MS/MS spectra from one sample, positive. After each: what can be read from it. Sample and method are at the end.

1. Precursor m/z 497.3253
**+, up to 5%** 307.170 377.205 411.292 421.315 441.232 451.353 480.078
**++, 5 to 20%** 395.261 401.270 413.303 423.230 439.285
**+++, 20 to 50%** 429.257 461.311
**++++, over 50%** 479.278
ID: Composition C31H45O5+; not identified further. This scan alone may not settle the call. Much of the strong signal is not assigned to this ion. Elutes at 6.1 min.

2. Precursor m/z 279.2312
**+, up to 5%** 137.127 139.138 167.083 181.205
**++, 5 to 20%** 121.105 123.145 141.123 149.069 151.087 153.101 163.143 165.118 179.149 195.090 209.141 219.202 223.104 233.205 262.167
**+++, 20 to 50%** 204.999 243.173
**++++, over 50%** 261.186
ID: Composition C18H31O2+; not identified further. This scan alone may not settle the call. Much of the strong signal is not assigned to this ion. Elutes at 6.2 min.

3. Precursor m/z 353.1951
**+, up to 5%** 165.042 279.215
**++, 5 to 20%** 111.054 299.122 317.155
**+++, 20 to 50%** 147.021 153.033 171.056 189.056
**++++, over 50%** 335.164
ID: Composition C19H29O6+; not identified further. This scan alone may not settle the call. Much of the strong signal is not assigned to this ion. Elutes at 6.2 min.

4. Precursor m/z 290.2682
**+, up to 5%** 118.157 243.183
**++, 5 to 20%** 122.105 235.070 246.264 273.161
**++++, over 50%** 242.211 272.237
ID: Ion formula probably C16H36NO3+. Estimated probability 0.84. Elutes at 6.2 min.
Peaks: 242.211: C14H28NO2+
Structure candidates for C16H32O3 [M+NH4]+, most likely first: 7% hydroxyhexadecanoate, CCCCCCCCCCCCCCC(O)C(=O)O; 6% 16-hydroxypalmitic acid, O=C(O)CCCCCCCCCCCCCCCO; 87% something else

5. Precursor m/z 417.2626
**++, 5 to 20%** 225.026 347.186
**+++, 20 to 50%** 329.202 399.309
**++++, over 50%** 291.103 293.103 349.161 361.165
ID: Composition C25H37O5+; not identified further. This scan alone may not settle the call. Much of the strong signal is not assigned to this ion. Elutes at 6.3 min.

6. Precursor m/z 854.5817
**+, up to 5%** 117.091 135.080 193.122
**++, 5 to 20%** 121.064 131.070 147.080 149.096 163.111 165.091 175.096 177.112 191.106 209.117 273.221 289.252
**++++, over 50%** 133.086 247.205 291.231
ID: Tentatively CCCCCCCCCc1ccc(OCCOCCOCCOCCOCCOCCOCCOCCOCCOCCOCCOCCOCCOCCO)cc1 or a related isomer (C43H80O15, [M+NH4]+). Likely class: Phenol ethers. Estimated probability 0.52. Elutes at 6.3 min.
Peaks: 291.231: C19H31O2+; 289.252: C20H33O+; 273.221: C19H29O+; 247.205: C17H27O+; 209.117: C12H17O3+; 193.122: C12H17O2+; 191.106: C12H15O2+; 177.112: C8H17O4+; 175.096: C8H15O4+; 165.091: C10H13O2+; 163.111: C11H15O+; 149.096: C10H13O+; 147.080: C10H11O+; 133.086: C6H13O3+; 131.070: C6H11O3+; 121.064: C8H9O+; 117.091: C6H13O2+
Structure candidates for C43H80O15 [M+NH4]+, most likely first: 23% CCCCCCCCCc1ccc(OCCOCCOCCOCCOCCOCCOCCOCCOCCOCCOCCOCCOCCOCCO)cc1; 4% CCC(C)CCC(CC)c1ccc(OCCOCCOCCOCCOCCOCCOCCOCCOCCOCCOCCOCCOCCOCCO)cc1; 3% CCCCCCC(C)(C)c1ccc(OCCOCCOCCOCCOCCOCCOCCOCCOCCOCCOCCOCCOCCOCCO)cc1; 70% something else

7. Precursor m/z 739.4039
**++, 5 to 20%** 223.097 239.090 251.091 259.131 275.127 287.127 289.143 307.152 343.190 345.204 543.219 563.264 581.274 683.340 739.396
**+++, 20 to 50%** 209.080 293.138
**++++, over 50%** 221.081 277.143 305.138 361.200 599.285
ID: Precursor loses C4H8 to 683.340. Ranked ion formulas (unconfirmed): C42H59O11+, score 0.63. If right, neutral C42H58O11, [M+H]+. If C42H59O11+: peaks explained: 683.340 C38H51O11+, 599.285 C33H43O10+, 581.274 C33H41O9+, 563.264 C33H39O8+, 543.219 C29H35O10+, 361.200 C21H29O5+, 345.204 C21H29O4+, 343.190 C21H27O4+, 307.152 C17H23O5+, 305.138 C17H21O5+, 293.138 C16H21O5+, 289.143 C17H21O4+, 287.127 C17H19O4+, 277.143 C16H21O4+, 275.127 C16H19O4+, 251.091 C13H15O5+, 239.090 C12H15O5+, 223.097 C12H15O4+, 221.081 C12H13O4+, 209.080 C11H13O4+. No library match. Elutes at 6.3 min.

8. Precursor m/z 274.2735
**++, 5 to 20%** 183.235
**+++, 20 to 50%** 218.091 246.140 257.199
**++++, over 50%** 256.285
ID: Composition C16H36NO2+; not identified further. Much of the strong signal is not assigned to this ion. Elutes at 6.3 min.

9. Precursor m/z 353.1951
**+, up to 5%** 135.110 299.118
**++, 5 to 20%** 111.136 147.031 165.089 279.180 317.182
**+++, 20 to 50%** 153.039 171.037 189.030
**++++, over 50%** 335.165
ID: Composition C19H29O6+; not identified further. This scan alone may not settle the call. Much of the strong signal is not assigned to this ion. Elutes at 6.3 min.

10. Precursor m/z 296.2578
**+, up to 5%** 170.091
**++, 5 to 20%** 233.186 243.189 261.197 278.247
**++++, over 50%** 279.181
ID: Composition C18H34NO2+; not identified further. This scan alone may not settle the call. Much of the strong signal is not assigned to this ion. Elutes at 6.3 min.

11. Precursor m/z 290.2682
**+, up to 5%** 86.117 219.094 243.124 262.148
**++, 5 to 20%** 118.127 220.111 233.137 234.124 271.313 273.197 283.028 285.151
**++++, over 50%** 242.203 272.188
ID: Ion formula probably C16H36NO3+. Much of the strong signal is not assigned to this ion. Elutes at 6.4 min.

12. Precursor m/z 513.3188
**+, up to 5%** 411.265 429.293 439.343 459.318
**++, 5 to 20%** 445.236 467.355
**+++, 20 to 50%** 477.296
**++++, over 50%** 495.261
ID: Composition C31H45O6+; not identified further. This scan alone may not settle the call. Much of the strong signal is not assigned to this ion. Elutes at 6.4 min.

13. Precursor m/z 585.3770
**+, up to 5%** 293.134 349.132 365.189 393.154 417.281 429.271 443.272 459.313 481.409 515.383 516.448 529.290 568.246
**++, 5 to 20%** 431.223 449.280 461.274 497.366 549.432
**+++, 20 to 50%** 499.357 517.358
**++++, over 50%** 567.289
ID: Composition C35H53O7+; not identified further. This scan alone may not settle the call. Much of the strong signal is not assigned to this ion. Elutes at 6.4 min.

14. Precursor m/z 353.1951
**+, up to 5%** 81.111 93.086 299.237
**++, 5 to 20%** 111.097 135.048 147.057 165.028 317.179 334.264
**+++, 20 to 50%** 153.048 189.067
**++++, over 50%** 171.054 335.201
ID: Composition C19H29O6+; not identified further. This scan alone may not settle the call. Much of the strong signal is not assigned to this ion. Elutes at 6.5 min.

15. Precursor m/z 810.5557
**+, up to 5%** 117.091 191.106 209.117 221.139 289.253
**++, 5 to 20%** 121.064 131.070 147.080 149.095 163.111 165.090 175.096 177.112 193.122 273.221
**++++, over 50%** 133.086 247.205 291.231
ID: Tentatively CCCCCCCCCc1ccc(OCCOCCOCCOCCOCCOCCOCCOCCOCCOCCOCCOCCOCCO)cc1 or a related isomer (C41H76O14, [M+NH4]+). Estimated probability 0.53. Elutes at 6.5 min.
Peaks: 291.231: C19H31O2+; 289.253: C20H33O+; 273.221: C19H29O+; 247.205: C17H27O+; 209.117: C12H17O3+; 193.122: C12H17O2+; 191.106: C12H15O2+; 177.112: C8H17O4+; 175.096: C8H15O4+; 165.090: C10H13O2+; 163.111: C11H15O+; 149.095: C10H13O+; 147.080: C10H11O+; 133.086: C6H13O3+; 131.070: C6H11O3+; 121.064: C8H9O+
Structure candidates for C41H76O14 [M+NH4]+, most likely first: 38% CCCCCCCCCc1ccc(OCCOCCOCCOCCOCCOCCOCCOCCOCCOCCOCCOCCOCCO)cc1; 6% CCC(C)CCC(CC)c1ccc(OCCOCCOCCOCCOCCOCCOCCOCCOCCOCCOCCOCCOCCO)cc1; 5% CCCCCCC(C)(C)c1ccc(OCCOCCOCCOCCOCCOCCOCCOCCOCCOCCOCCOCCOCCO)cc1; 4% CCCCCC(C)(CC)c1ccc(OCCOCCOCCOCCOCCOCCOCCOCCOCCOCCOCCOCCOCCO)cc1; 47% something else

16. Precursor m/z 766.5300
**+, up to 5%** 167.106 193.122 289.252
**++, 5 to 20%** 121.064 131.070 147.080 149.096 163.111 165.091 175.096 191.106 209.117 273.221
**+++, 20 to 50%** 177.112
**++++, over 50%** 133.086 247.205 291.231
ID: Tentatively CCCCCCCCCc1ccc(OCCOCCOCCOCCOCCOCCOCCOCCOCCOCCOCCOCCO)cc1 or a related isomer (C39H72O13, [M+NH4]+). Estimated probability 0.53. Elutes at 6.5 min.
Peaks: 291.231: C19H31O2+; 289.252: C20H33O+; 273.221: C19H29O+; 247.205: C17H27O+; 209.117: C12H17O3+; 193.122: C12H17O2+; 191.106: C12H15O2+; 177.112: C8H17O4+; 175.096: C8H15O4+; 165.091: C10H13O2+; 163.111: C11H15O+; 149.096: C10H13O+; 147.080: C10H11O+; 133.086: C6H13O3+; 131.070: C6H11O3+; 121.064: C8H9O+
Structure candidates for C39H72O13 [M+NH4]+, most likely first: 36% CCCCCCCCCc1ccc(OCCOCCOCCOCCOCCOCCOCCOCCOCCOCCOCCOCCO)cc1; 4% CCC(C)CCC(CC)c1ccc(OCCOCCOCCOCCOCCOCCOCCOCCOCCOCCOCCOCCO)cc1; 3% CCCCCCC(C)(C)c1ccc(OCCOCCOCCOCCOCCOCCOCCOCCOCCOCCOCCOCCO)cc1; 57% something else

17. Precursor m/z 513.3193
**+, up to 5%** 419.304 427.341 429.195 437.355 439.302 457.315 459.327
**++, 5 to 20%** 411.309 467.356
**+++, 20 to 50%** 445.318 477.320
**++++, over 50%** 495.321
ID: Composition C31H45O6+; not identified further. This scan alone may not settle the call. Much of the strong signal is not assigned to this ion. Elutes at 6.6 min.

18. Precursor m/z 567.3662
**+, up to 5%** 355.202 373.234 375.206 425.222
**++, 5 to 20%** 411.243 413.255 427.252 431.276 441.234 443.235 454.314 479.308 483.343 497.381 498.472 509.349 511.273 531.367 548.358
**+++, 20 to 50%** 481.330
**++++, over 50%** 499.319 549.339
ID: Composition C35H51O6+; not identified further. This scan alone may not settle the call. Elutes at 6.6 min.

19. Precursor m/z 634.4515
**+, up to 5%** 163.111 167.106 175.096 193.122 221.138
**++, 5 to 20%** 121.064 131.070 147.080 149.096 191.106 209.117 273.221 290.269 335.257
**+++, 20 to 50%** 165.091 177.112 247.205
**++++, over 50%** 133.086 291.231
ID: [M+NH4]+ of C33H60O10; best candidate, uncertain: Nonoxynol-9, CCCCCCCCCc1ccc(OCCOCCOCCOCCOCCOCCOCCOCCOCCO)cc1. Estimated probability 0.52. Elutes at 6.6 min.
Peaks: 335.257: C21H35O3+; 291.231: C19H31O2+; 290.269: C16H36NO3+; 273.221: C19H29O+; 247.205: C17H27O+; 209.117: C12H17O3+; 191.106: C12H15O2+; 177.112: C8H17O4+; 175.096: C8H15O4+; 165.091: C10H13O2+; 163.111: C11H15O+; 149.096: C10H13O+; 147.080: C10H11O+; 133.086: C6H13O3+; 131.070: C6H11O3+; 121.064: C8H9O+
Structure candidates for C33H60O10 [M+NH4]+, most likely first: 52% Nonoxynol-9, CCCCCCCCCc1ccc(OCCOCCOCCOCCOCCOCCOCCOCCOCCO)cc1; 7% CCC(C)CCC(CC)c1ccc(OCCOCCOCCOCCOCCOCCOCCOCCOCCO)cc1; 6% CCC(C)CC(C)(CC)c1ccc(OCCOCCOCCOCCOCCOCCOCCOCCOCCO)cc1; 5% CCCCCCC(C)(C)c1ccc(OCCOCCOCCOCCOCCOCCOCCOCCOCCO)cc1; 30% something else

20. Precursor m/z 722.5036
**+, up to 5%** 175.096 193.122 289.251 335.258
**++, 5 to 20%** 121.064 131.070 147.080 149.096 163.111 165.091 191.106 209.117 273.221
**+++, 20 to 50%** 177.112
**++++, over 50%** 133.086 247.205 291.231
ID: Tentatively CCCCCCCCCc1ccc(OCCOCCOCCOCCOCCOCCOCCOCCOCCOCCOCCO)cc1 or a related isomer (C37H68O12, [M+NH4]+). Likely class: Phenol ethers. Estimated probability 0.53. Elutes at 6.6 min.
Peaks: 335.258: C21H35O3+; 291.231: C19H31O2+; 273.221: C19H29O+; 247.205: C17H27O+; 209.117: C12H17O3+; 191.106: C12H15O2+; 177.112: C8H17O4+; 175.096: C8H15O4+; 165.091: C10H13O2+; 163.111: C11H15O+; 149.096: C10H13O+; 147.080: C10H11O+; 133.086: C6H13O3+; 131.070: C6H11O3+; 121.064: C8H9O+
Structure candidates for C37H68O12 [M+NH4]+, most likely first: 39% CCCCCCCCCc1ccc(OCCOCCOCCOCCOCCOCCOCCOCCOCCOCCOCCO)cc1; 5% CCCCCCC(C)(C)c1ccc(OCCOCCOCCOCCOCCOCCOCCOCCOCCOCCOCCO)cc1; 5% CCC(C)CCC(CC)c1ccc(OCCOCCOCCOCCOCCOCCOCCOCCOCCOCCOCCO)cc1; 4% CCCCCC(C)(CC)c1ccc(OCCOCCOCCOCCOCCOCCOCCOCCOCCOCCOCCO)cc1; 47% something else

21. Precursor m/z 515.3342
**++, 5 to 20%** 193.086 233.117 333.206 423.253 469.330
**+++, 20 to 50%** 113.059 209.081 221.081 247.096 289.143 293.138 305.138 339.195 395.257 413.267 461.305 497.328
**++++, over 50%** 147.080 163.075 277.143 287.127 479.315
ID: Likely formula C31H46O6 ([M+H]+, ion C31H47O6+). Estimated probability 0.85. Elutes at 6.6 min.
Peaks: 479.315: C31H43O4+; 469.330: C30H45O4+; 461.305: C31H41O3+; 413.267: C26H37O4+; 395.257: C26H35O3+; 339.195: C22H27O3+; 333.206: C20H29O4+; 305.138: C17H21O5+; 293.138: C16H21O5+; 289.143: C17H21O4+; 287.127: C17H19O4+; 277.143: C16H21O4+; 247.096: C14H15O4+; 233.117: C14H17O3+; 221.081: C12H13O4+; 209.081: C11H13O4+; 193.086: C11H13O3+; 163.075: C10H11O2+; 147.080: C10H11O+; 113.059: C6H9O2+

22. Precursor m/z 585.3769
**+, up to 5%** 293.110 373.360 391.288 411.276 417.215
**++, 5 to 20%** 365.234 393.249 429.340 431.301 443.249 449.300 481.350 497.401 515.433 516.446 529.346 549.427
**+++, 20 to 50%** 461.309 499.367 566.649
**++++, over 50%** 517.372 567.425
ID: Composition C35H53O7+; not identified further. This scan alone may not settle the call. Much of the strong signal is not assigned to this ion. Elutes at 6.7 min.

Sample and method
Source given for the study: soil microbial community
Instrument: LTQ Orbitrap Velos Pro
Preparation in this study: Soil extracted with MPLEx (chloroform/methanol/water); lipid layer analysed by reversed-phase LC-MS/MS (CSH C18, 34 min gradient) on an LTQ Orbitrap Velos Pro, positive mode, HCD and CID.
Study design: Arid grassland soil was dried at 45 C for 7 days to simulate summer drought, then wet to 19% water content. The soil lipidome was profiled over the first 180 min after wet-up, compared with the dry soil at 0 min.
Time: 180 min after wet-up
Material: arid grassland soil
Treatment: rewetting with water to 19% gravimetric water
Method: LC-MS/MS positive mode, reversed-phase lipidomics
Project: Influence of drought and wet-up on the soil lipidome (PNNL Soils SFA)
